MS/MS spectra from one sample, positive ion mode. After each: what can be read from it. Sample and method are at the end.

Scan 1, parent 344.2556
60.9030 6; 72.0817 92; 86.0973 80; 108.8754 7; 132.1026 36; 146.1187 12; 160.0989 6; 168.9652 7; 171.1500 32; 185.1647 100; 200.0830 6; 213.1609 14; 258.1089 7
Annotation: Composition C17H34N3O4+; not identified further. Likely class: Polypeptides. Elutes at 21.2 min.
Fragment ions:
213.1609 = C11H21N2O2+
171.1500 = C9H19N2O+
146.1187 = C7H16NO2+
132.1026 = C6H14NO2+
86.0973 = C5H12N+
72.0817 = C4H10N+

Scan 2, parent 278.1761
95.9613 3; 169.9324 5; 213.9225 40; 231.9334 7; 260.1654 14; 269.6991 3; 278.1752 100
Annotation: Composition C16H24NO3+; not identified further. This scan alone may not settle the call. Elutes at 21.2 min.

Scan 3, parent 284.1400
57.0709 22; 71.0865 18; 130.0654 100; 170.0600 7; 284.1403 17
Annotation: [M+H]+ of C16H17N3O2; probably cyclo(L-Trp-L-Pro), O=C1NC(Cc2c[nH]c3ccccc23)C(=O)N2CCCC12 or a near isomer. Likely class: Carboxylic acids and derivatives. Elutes at 21.1 min.
Possible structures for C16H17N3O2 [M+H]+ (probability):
cyclo(L-Trp-L-Pro), O=C1NC(Cc2c[nH]c3ccccc23)C(=O)N2CCCC12, p=0.87
other, p=0.13
Fragment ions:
284.1403 = C16H18N3O2+ precursor
130.0654 = C9H8N+
71.0865 = C5H11+
57.0709 = C4H9+

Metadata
Organism or sample type: Streptomyces coelicolor
Instrument: Diones UltiMate 3000
Preparation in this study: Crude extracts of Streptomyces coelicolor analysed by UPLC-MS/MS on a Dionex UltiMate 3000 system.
Study: Streptomyces data August 2019
Tags: Streptomyces
MassIVE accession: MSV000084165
